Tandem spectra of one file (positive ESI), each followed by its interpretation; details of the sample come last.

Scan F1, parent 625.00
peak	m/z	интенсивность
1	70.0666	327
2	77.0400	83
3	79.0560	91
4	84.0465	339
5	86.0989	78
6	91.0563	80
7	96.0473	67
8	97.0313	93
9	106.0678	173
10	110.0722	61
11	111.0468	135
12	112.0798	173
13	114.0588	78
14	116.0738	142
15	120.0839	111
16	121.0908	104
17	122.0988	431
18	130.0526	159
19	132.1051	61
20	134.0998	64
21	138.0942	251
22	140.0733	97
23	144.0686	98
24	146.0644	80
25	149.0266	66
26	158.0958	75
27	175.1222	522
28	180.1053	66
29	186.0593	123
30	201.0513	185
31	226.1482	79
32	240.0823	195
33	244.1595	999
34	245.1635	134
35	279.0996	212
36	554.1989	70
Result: Likely inorganic or metal-containing ion. A better scan would help confirm this. Confidence 0.78. It comes off at 0.5 min.

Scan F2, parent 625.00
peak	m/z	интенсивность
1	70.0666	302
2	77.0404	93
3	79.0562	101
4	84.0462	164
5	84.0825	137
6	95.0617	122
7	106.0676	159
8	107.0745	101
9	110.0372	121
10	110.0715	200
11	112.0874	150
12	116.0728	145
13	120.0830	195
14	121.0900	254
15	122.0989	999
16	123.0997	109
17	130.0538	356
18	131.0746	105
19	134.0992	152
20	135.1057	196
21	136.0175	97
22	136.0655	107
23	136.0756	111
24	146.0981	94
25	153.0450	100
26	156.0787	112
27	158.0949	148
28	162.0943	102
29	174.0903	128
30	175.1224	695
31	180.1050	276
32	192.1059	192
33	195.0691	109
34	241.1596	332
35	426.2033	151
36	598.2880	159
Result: Likely inorganic or metal-containing ion. A better scan would help confirm this. Confidence 0.78. It comes off at 0.5 min.

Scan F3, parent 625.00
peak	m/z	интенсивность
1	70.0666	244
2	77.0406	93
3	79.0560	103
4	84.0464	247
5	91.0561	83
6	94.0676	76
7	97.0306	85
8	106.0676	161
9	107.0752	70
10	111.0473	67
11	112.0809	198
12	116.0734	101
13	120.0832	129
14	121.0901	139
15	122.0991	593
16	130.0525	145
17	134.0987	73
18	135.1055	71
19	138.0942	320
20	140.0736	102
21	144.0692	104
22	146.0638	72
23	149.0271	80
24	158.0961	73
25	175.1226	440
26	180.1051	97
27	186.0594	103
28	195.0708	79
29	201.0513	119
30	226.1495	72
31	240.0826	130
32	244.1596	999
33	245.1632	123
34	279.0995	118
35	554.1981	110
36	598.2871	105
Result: Likely inorganic or metal-containing ion. A better scan would help confirm this. Confidence 0.78. It comes off at 0.5 min.

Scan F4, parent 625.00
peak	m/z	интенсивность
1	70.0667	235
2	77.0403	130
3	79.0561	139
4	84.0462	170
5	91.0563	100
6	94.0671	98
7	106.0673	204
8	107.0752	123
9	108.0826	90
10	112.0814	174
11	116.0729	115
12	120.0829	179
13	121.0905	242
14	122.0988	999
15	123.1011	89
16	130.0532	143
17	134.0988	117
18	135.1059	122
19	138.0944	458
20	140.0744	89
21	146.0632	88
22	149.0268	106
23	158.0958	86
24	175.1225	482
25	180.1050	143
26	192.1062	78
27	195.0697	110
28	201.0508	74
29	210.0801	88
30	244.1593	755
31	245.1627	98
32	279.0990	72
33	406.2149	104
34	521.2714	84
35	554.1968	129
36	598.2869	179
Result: Likely inorganic or metal-containing ion. A better scan would help confirm this. Confidence 0.78. It comes off at 0.5 min.

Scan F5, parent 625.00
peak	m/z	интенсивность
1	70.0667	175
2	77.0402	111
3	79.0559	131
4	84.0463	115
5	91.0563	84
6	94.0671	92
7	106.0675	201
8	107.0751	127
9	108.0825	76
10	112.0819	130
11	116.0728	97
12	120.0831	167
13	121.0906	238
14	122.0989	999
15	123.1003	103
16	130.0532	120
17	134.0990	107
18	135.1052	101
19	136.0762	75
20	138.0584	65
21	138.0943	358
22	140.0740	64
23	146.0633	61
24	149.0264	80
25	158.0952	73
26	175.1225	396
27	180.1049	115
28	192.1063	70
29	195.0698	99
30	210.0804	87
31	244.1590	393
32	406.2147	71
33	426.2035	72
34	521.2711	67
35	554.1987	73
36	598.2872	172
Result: Likely inorganic or metal-containing ion. A better scan would help confirm this. Confidence 0.78. It comes off at 0.5 min.

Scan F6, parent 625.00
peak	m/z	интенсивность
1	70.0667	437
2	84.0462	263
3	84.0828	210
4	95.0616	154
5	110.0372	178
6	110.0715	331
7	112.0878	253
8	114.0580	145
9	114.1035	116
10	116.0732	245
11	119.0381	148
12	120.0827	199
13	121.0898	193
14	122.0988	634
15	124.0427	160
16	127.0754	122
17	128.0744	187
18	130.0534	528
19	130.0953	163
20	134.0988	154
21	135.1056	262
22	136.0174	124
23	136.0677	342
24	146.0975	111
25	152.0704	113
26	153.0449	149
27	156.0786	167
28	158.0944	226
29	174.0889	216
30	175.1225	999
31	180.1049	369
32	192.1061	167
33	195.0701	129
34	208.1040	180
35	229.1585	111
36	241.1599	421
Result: Likely inorganic or metal-containing ion. A better scan would help confirm this. Confidence 0.78. It comes off at 0.5 min.

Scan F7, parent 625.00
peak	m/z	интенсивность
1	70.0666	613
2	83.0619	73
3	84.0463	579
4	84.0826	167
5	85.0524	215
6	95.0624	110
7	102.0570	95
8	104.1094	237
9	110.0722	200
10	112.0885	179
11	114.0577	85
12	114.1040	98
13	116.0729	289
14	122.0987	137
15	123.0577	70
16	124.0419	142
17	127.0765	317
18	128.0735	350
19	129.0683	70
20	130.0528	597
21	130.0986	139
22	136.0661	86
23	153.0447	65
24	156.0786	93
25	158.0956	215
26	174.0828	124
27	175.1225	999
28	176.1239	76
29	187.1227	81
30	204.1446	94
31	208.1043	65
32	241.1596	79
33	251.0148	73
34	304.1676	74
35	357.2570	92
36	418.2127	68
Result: Likely inorganic or metal-containing ion. A better scan would help confirm this. Confidence 0.78. It comes off at 0.5 min.

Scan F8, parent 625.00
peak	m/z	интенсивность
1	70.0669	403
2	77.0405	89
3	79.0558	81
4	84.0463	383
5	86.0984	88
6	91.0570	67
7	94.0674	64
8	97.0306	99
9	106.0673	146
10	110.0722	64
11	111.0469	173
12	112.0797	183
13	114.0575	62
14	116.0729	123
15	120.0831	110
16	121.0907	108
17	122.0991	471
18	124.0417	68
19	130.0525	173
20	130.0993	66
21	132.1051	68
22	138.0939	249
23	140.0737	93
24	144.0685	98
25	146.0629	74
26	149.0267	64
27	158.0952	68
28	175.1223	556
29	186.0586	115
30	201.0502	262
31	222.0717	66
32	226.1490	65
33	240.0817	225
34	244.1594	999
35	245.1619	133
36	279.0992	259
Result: Likely inorganic or metal-containing ion. A better scan would help confirm this. Confidence 0.78. It comes off at 0.5 min.

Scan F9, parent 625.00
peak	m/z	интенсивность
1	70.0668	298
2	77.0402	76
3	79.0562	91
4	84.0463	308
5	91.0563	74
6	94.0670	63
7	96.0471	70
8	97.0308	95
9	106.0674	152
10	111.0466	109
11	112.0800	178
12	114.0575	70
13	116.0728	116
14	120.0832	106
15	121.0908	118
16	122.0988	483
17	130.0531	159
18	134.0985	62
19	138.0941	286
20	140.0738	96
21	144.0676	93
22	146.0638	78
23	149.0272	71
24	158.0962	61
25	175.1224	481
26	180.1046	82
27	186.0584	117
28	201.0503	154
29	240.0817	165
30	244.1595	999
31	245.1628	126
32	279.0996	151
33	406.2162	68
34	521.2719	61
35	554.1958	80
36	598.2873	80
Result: Likely inorganic or metal-containing ion. A better scan would help confirm this. Confidence 0.78. It comes off at 0.5 min.

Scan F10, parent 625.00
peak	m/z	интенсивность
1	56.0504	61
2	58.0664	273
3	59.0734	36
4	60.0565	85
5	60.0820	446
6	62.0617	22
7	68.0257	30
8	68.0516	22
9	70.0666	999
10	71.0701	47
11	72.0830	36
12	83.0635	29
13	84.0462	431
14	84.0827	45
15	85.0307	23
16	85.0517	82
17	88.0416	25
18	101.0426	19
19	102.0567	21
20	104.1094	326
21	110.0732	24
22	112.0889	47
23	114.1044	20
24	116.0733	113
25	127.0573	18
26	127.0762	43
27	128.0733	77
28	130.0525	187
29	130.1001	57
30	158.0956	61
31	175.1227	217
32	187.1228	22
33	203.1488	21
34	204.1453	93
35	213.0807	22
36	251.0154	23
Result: Likely inorganic or metal-containing ion. A better scan would help confirm this. Confidence 0.78. It comes off at 0.5 min.

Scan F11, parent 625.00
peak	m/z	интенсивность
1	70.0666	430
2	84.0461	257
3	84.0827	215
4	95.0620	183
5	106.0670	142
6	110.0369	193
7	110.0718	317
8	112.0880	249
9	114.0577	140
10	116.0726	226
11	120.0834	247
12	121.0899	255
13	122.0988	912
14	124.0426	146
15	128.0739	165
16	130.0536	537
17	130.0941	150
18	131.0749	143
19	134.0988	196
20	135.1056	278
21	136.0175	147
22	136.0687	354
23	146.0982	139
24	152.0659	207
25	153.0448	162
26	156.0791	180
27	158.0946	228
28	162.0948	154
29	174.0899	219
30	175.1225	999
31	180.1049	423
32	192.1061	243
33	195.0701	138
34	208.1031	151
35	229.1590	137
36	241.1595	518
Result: Likely inorganic or metal-containing ion. A better scan would help confirm this. Confidence 0.78. It comes off at 0.5 min.

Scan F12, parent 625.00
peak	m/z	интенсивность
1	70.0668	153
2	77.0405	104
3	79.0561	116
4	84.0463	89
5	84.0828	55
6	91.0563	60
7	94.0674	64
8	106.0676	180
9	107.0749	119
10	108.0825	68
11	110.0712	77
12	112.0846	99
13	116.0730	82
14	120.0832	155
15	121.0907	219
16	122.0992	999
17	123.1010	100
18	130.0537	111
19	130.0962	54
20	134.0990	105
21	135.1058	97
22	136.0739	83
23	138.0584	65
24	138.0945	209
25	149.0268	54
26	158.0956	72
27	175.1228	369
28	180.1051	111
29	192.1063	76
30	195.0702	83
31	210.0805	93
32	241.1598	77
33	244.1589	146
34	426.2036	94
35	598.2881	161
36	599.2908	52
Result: Likely inorganic or metal-containing ion. A better scan would help confirm this. Confidence 0.78. It comes off at 0.5 min.

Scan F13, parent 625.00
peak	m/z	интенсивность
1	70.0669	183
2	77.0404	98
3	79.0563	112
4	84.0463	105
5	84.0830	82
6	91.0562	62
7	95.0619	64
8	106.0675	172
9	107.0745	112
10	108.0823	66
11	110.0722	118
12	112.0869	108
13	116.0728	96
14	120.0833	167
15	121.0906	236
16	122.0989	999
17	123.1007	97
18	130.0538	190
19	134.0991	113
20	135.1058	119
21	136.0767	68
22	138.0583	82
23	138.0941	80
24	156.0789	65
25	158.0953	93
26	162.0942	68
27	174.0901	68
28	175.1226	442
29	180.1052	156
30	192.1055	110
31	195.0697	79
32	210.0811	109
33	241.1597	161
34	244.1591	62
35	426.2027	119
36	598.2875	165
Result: Likely inorganic or metal-containing ion. A better scan would help confirm this. Confidence 0.78. It comes off at 0.5 min.

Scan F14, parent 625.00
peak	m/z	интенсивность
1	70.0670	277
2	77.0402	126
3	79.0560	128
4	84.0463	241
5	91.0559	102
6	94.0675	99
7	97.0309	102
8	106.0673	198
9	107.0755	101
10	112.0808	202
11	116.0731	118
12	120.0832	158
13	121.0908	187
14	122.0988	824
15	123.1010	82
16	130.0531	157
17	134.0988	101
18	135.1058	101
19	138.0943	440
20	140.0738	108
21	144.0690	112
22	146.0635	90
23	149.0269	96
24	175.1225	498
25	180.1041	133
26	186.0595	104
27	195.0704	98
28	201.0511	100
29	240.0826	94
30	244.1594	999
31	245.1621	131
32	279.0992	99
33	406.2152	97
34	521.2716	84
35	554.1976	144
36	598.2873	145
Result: Likely inorganic or metal-containing ion. A better scan would help confirm this. Confidence 0.78. It comes off at 0.5 min.

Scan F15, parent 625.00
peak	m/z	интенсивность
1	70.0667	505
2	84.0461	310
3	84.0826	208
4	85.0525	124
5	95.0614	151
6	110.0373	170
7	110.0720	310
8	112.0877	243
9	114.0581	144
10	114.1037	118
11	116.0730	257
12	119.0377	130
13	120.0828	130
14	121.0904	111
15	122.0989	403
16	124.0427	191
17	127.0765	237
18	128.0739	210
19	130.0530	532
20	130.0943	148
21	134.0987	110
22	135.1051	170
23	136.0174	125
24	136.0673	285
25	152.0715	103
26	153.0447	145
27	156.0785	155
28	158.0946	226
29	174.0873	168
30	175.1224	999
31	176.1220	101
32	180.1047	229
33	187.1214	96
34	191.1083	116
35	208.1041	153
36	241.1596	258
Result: Likely inorganic or metal-containing ion. A better scan would help confirm this. Confidence 0.78. It comes off at 0.5 min.

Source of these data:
Source given for the study: cover crops
Method: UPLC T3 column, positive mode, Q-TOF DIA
Material: root exudate
Setting: hydroponic
Dataset: CoverCrop RootExudates LCMS/MS DIA
Tags: cover crops, root exudates
Repository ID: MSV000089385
